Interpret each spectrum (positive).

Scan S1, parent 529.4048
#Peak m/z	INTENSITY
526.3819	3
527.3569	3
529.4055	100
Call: Tentative composition C28H58NaO7+. This ion alone may not settle the call. RT 633 s.

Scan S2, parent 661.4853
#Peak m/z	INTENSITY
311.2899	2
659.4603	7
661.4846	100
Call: Composition C34H70NaO10+; not identified further. This ion alone may not settle the call. RT 644 s.

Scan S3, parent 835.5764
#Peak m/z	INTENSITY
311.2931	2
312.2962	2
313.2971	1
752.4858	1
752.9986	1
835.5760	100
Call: C42H84NaO14+; most likely C42H84O14 as [M+Na]+. No structure assigned. RT 656 s.

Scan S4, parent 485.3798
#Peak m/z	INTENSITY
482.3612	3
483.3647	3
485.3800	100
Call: Tentative composition C26H54NaO6+. This ion alone may not settle the call. RT 636 s.

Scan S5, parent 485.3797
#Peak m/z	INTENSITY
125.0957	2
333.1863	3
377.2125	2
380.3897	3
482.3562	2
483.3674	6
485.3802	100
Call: Tentative composition C26H54NaO6+. This ion alone may not settle the call. RT 637 s.

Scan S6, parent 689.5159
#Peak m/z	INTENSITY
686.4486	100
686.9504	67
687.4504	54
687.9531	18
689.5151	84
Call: Composition C36H74NaO10+; not identified further. This ion alone may not settle the call. Much of the strong signal is not assigned to this ion. RT 661 s.

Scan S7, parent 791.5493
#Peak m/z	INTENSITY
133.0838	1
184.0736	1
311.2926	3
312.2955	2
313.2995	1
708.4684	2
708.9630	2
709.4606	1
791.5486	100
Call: Composition C40H80NaO13+; not identified further. This ion alone may not settle the call. RT 659 s.

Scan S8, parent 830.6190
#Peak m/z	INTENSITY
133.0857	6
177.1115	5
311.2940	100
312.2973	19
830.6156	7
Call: Likely CCCCCCCCCCCCCCCCCC(=O)OCCOCCOCCOCCOCCOCCOCCOCCOCCOCCOCCOCCO or a close isomer (C42H84O14, [M+NH4]+). Likely class: Fatty Acyls. Estimated probability 0.71. RT 655 s.
Annotated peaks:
830.6156: C42H88NO14+ precursor
311.2940: C20H39O2+
177.1115: C8H17O4+
133.0857: C6H13O3+
Candidates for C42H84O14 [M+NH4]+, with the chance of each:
CCCCCCCCCCCCCCCCCC(=O)OCCOCCOCCOCCOCCOCCOCCOCCOCCOCCOCCOCCO 0.71
something else 0.29

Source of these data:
Source given for the study: Homo sapiens
Mass spectrometer: maXis
Material: child mattress dust
Health: no asthma
Dataset: Mattress Dust
Tags: asthma
